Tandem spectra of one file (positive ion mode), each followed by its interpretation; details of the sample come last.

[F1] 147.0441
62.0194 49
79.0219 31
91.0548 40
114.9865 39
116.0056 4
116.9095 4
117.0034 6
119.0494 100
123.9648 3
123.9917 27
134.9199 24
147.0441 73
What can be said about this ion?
Precursor loses CO to 119.0494. The ion is C9H7O2+. RT = 1.5 min

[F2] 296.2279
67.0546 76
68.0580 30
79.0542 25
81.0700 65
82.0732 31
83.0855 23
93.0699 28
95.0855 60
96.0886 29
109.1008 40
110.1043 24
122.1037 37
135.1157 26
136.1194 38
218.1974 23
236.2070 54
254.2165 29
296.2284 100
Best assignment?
Precursor loses C2H4O2 to 236.2070. Low-mass fragments fit 95.0855 C7H11+, 93.0699 C7H9+, 81.0700 C6H9+, 79.0542 C6H7+, 67.0546 C5H7+. No formula scored well. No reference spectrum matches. RT = 3.8 min

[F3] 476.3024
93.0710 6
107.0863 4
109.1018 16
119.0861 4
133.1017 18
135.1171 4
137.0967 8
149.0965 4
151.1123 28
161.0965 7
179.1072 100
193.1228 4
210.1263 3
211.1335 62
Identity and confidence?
Low-mass fragments fit 133.1017 C10H13+, 109.1018 C8H13+, 93.0710 C7H9+. Tentative formulas, best first: C27H42NO6+ 0.44. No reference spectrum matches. RT = 3.2 min

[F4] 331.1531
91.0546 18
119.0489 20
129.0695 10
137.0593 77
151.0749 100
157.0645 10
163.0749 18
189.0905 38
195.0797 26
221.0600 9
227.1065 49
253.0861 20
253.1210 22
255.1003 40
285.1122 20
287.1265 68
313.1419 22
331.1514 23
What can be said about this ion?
Precursor loses C2H6O to 285.1122. Tentative composition C19H23O5+. This scan alone may not settle the call. RT = 2.1 min

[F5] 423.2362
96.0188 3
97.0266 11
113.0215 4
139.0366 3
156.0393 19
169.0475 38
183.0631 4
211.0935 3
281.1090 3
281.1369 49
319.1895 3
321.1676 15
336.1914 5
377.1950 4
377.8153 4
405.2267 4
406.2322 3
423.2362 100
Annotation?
Likely formula C21H36O7 ([M+Na]+, ion C21H36NaO7+). Confidence 0.82. RT = 3.2 min

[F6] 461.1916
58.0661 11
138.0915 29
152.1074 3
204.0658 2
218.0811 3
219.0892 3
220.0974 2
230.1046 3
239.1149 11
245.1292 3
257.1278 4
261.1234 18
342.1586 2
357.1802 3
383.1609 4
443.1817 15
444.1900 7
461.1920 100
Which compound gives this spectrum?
Precursor loses H2O to 443.1817. Tentative composition C23H29N2O8+. This scan alone may not settle the call. Confidence 0.65. RT = 1.3 min

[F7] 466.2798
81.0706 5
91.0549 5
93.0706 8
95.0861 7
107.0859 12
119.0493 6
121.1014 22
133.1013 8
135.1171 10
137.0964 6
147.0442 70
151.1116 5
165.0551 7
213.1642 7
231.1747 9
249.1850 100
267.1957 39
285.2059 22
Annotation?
Likely formula C25H36O7 ([M+NH4]+, ion C25H40NO7+). Confidence 0.81. RT = 3.9 min

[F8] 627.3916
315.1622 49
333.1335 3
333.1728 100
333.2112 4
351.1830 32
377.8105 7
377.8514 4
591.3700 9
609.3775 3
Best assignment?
Tentative formulas, best first: C37H55O8+ 0.57. The first would be C37H54O8 as [M+H]+. Assuming C37H55O8+: main product ions: 591.3700 C37H51O6+, 351.1830 C19H27O6+, 333.1728 C19H25O5+, 315.1622 C19H23O4+. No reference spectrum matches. RT = 4.3 min

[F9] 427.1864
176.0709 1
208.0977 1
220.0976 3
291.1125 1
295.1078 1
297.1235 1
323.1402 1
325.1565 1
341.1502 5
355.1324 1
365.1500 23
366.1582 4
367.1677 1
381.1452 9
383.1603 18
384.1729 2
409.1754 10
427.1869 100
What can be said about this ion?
Precursor loses C2H6O to 381.1452. Likely formula C23H26N2O6 ([M+H]+, ion C23H27N2O6+). Confidence 0.71. RT = 1.5 min

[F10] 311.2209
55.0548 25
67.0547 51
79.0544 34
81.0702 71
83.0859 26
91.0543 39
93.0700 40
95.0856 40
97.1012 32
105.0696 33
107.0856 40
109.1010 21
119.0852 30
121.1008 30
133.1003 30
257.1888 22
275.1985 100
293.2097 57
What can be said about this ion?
Peaks explained: 81.0702 C6H9+, 67.0547 C5H7+. The ion is C18H31O4+. Confidence 1.00. RT = 3.8 min

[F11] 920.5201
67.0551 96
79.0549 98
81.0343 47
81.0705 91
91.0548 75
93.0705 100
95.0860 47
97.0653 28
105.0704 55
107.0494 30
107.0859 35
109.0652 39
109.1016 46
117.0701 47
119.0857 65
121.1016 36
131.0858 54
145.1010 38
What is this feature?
Low-mass fragments fit 93.0705 C7H9+, 91.0548 C7H7+, 81.0705 C6H9+, 79.0549 C6H7+, 67.0551 C5H7+. Commonly read as 91.0548 (benzyl or tropylium), though other structures fit. No formula scored well. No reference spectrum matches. RT = 4.2 min

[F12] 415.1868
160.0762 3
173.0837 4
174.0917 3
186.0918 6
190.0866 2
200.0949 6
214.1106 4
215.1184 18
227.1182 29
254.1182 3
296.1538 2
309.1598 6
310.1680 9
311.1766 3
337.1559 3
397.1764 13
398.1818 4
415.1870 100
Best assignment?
Precursor loses H2O to 397.1764. Peaks explained: 397.1764 C22H25N2O5+, 310.1680 C16H24NO5+, 309.1598 C19H21N2O2+, 227.1182 C14H15N2O+, 215.1184 C13H15N2O+, 186.0918 C12H12NO+. Likely formula C22H26N2O6 ([M+H]+, ion C22H27N2O6+). Confidence 0.84. RT = 1.5 min.
Ranked candidates for C22H26N2O6 [M+H]+: COC(=O)C1(O)CC23CCC[N+]4([O-])CCC5(c6ccc7c(c6NC15CC2)OCO7)C34 (15%); other (85%)

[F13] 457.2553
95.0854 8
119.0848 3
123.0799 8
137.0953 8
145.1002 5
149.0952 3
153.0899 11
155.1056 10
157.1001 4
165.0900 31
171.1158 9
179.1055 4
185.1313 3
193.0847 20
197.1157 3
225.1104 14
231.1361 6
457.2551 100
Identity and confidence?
Low-mass fragments fit 95.0854 C7H11+. Tentative formulas, best first: C25H38NaO6+ 0.14. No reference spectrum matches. RT = 3.8 min

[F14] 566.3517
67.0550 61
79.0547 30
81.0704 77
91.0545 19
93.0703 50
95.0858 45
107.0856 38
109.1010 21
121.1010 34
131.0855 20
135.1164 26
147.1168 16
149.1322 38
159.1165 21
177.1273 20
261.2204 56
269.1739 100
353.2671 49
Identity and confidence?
Likely formula C27H48O11 ([M+NH4]+, ion C27H52NO11+). Confidence 0.93. RT = 3.8 min

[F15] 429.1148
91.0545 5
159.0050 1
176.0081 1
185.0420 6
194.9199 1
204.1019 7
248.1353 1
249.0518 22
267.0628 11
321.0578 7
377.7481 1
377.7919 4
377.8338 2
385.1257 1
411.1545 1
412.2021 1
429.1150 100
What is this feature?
Precursor loses C6H10O5 to 267.0628, C6H12O6 to 249.0518. [M+Na]+ of C20H22O9; probably trichocarpin, O=C(OCc1ccccc1)c1cc(O)ccc1OC1OC(CO)C(O)C(O)C1O or a near isomer. Confidence 0.77. RT = 2.0 min.
Ranked candidates for C20H22O9 [M+Na]+: O=C(OCc1ccccc1)c1c(O)cccc1OC1OC(CO)C(O)C(O)C1O (30%); trichocarpin, O=C(OCc1ccccc1)c1cc(O)ccc1OC1OC(CO)C(O)C(O)C1O (3%); other (67%)

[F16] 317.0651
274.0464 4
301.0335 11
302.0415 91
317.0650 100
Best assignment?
Tentative composition C16H13O7+. This scan alone may not settle the call. RT = 2.3 min

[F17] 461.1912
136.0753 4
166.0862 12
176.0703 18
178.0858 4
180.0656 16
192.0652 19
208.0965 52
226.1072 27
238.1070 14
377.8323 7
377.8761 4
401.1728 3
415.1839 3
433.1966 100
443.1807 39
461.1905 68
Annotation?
Precursor loses H2O to 443.1807, CO to 433.1966. No formula scored well. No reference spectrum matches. RT = 2.6 min

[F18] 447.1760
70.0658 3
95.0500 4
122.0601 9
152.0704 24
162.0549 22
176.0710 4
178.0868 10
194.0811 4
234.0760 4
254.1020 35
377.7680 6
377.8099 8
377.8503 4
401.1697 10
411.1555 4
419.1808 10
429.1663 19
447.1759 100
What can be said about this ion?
Precursor loses H2O to 429.1663, 2 H2O to 411.1555. Low-mass fragments fit 95.0500 C6H7O+, 70.0658 C4H8N+. Tentative formulas, best first: C22H27N2O8+ 0.88. The first would be C22H26N2O8 as [M+H]+. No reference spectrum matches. RT = 2.0 min

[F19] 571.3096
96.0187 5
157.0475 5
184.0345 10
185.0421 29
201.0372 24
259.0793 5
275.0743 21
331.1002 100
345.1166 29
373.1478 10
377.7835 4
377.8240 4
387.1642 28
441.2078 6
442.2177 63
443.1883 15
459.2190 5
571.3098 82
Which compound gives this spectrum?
Likely formula C27H48O11 ([M+Na]+, ion C27H48NaO11+). Another ion of the same compound would help confirm this. Confidence 0.89. RT = 3.8 min

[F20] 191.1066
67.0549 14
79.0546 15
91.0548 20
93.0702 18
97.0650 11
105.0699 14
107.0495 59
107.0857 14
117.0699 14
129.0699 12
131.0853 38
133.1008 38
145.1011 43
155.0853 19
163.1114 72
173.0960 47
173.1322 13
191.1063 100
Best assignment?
Precursor loses H2O to 173.0960, CO to 163.1114, CH2O2 to 145.1011, C2H4O2 to 131.0853. The ion is C12H15O2+. Confidence 1.00. RT = 2.0 min

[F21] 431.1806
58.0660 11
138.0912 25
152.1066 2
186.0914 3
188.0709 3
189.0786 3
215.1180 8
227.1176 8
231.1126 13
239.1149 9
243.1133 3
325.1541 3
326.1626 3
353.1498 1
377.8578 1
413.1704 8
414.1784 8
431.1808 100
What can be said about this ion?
Precursor loses H2O to 413.1704. Likely formula C22H26N2O7 ([M+H]+, ion C22H27N2O7+). This scan alone may not settle the call. Confidence 0.79. RT = 1.2 min

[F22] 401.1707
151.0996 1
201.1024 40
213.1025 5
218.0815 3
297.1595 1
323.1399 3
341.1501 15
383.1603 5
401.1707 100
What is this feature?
Precursor loses H2O to 383.1603, C2H4O2 to 341.1501. Fragments: 383.1603 C21H23N2O5+, 341.1501 C19H21N2O4+, 201.1024 C12H13N2O+. Likely formula C21H24N2O6 ([M+H]+, ion C21H25N2O6+). Confidence 0.72. RT = 1.1 min

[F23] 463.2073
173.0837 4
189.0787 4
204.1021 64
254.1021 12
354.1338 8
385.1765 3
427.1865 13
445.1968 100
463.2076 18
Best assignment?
Precursor loses H2O to 445.1968, 2 H2O to 427.1865. Tentative formulas, best first: C23H31N2O8+ 0.73. The first would be C23H30N2O8 as [M+H]+. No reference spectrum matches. RT = 1.0 min

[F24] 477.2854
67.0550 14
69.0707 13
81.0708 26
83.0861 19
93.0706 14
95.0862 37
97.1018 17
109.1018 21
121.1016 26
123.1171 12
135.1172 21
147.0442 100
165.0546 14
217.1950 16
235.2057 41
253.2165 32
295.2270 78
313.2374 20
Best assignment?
Tentative composition C27H41O7+. Confidence 0.70. RT = 4.7 min

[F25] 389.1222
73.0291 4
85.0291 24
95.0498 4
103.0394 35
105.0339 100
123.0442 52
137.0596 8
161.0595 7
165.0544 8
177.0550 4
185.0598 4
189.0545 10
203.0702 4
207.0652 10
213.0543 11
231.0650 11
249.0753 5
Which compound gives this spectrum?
The ion is C20H21O8+. This scan alone may not settle the call. Confidence 0.91. RT = 1.8 min

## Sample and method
Organism or sample type: Nuxia coriacea
Mass spectrometer: Q Exactive
Study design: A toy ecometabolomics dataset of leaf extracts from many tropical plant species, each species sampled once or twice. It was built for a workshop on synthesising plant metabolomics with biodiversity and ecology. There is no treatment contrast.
This injection: method: Q Exactive, reverse phase C18, ESI positive; material: leaves; extract: ethyl acetate (100%)
Project: sdiv ecometabolomics toydataset
